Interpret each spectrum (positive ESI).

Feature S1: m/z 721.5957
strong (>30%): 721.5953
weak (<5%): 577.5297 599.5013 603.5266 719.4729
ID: Best ion formula, uncertain: C42H82NaO7+. Retention time: 669 s.

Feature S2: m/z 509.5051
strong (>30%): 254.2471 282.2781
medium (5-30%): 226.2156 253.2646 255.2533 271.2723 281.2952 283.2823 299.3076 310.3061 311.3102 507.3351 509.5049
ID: [M+H]+ of C32H64N2O2; a weak lead is N-[2-(tetradecanoylamino)ethyl]hexadecanamide, CCCCCCCCCCCCCCCC(=O)NCCNC(=O)CCCCCCCCCCCCC or something close to it. Class: Fatty Acyls. Retention time: 669 s.
Chance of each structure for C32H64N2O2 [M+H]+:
N-[2-(tetradecanoylamino)ethyl]hexadecanamide, CCCCCCCCCCCCCCCC(=O)NCCNC(=O)CCCCCCCCCCCCC (50%)
something else (50%)

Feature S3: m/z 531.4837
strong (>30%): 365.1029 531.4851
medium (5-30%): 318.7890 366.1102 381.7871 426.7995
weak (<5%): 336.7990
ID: Composition C32H64N2NaO2+; not identified further. This ion alone may not settle the call. Retention time: 672 s.

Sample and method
Source given for the study: food metagenome
Mass spectrometer: maXis
Extract: ethanol-water (19:1)
Setting: solid material, frozen
Material: Yogurt_plain_whole_milk
Method: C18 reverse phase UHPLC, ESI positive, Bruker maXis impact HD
Study: GFOP - Food - Beverage - Data set 1
Accession: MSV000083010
